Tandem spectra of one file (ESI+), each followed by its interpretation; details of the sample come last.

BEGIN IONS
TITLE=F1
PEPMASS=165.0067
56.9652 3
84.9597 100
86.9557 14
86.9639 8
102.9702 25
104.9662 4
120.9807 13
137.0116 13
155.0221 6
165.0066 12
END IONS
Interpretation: Reads as inorganic or metal-containing ion. tR 0.5 min.

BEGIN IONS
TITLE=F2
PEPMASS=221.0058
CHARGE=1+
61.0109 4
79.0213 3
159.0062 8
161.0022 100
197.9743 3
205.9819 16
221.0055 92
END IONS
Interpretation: Tentative composition C8H6NaO6+. Another ion of the same compound would help confirm this. tR 0.5 min.

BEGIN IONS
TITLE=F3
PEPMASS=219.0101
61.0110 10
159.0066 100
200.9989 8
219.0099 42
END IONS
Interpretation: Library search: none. Formula candidates: C6H8ClN4OS+ (score 0.77, explains 84%); C5H8N4O2PS+ (score 0.13, explains 84%). The first would be C6H7ClN4OS as [M+H]+. If C6H8ClN4OS+: assigned ions: 200.9989 C6H6ClN4S+, 159.0066 C4H4ClN4O+, 61.0110 C2H5S+. tR 0.6 min.

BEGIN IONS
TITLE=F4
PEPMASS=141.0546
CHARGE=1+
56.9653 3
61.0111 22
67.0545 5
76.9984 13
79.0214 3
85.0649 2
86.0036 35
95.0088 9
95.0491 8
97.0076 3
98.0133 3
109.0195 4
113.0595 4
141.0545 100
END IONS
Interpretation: C7H9O3+; most likely C7H8O3 as [M+H]+. No structure assigned. tR 0.8 min.

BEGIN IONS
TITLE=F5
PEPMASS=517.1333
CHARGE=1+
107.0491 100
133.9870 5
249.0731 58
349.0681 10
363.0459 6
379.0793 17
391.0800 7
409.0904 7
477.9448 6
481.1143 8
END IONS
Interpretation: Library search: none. Formula candidates: C19H26N4O11P+ (score 0.44, explains 87%). Low-mass fragments fit 107.0491 C7H7O+. tR 0.8 min.

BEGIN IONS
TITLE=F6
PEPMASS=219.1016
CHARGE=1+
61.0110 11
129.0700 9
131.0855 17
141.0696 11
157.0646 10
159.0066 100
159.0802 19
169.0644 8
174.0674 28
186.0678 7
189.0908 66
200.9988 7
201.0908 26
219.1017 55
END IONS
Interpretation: Tentative composition C13H15O3+. tR 0.8 min.
Candidates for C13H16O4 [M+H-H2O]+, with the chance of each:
  COc1cc(C2OCC3COCC32)ccc1O (0.11)
  COc1cc(C23COCC2COC3)ccc1O (0.06)
  none of these (0.83)
Assigned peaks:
  219.1017 C13H15O3+ precursor
  201.0908 C13H13O2+ (H2O lost)
  189.0908 C12H13O2+ (CH2O lost)
  174.0674 C11H10O2+•
  169.0644 C12H9O+ (CH6O2 lost)
  159.0802 C11H11O+ (C2H4O2 lost)
  157.0646 C11H9O+ (C2H6O2 lost)
  141.0696 C11H9+ (C2H6O3 lost)
  131.0855 C10H11+ (C3H4O3 lost)
  129.0700 C10H9+ (C3H6O3 lost)

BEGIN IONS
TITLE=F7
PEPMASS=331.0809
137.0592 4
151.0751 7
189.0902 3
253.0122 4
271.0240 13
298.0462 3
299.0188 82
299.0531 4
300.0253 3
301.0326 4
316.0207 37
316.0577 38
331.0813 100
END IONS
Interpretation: Tentative composition C17H15O7+. Another ion of the same compound would help confirm this. tR 1.1 min.

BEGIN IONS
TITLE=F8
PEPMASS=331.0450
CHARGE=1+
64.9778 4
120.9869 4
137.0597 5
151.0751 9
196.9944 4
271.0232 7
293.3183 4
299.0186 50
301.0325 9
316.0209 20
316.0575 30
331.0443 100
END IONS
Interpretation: C16H11O8+; most likely C16H10O8 as [M+H]+. No structure assigned. tR 1.2 min.
Candidates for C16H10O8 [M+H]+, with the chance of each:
  3,4'-Di-O-methylellagic acid, COc1cc2c(=O)oc3c(OC)c(O)cc4c(=O)oc(c1O)c2c34 (0.08)
  COc1c(O)cc2c(=O)oc3c(OC)c(O)cc4c(=O)oc1c2c34 (0.05)
  none of these (0.87)
Assigned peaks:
  331.0443 C16H11O8+ precursor
  316.0209 C15H8O8+•

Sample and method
MS platform: Q Exactive
Sample: material: NIH natural products library pooled plates 8, 10, 18, 20, 28; method: ddMS2 collision energy 15 eV with in-source fragmentation; run type: standard
Study: IIN - Benchmarking dataset - NIH Natural Products - Dilutions and in-source fragmentation experiments
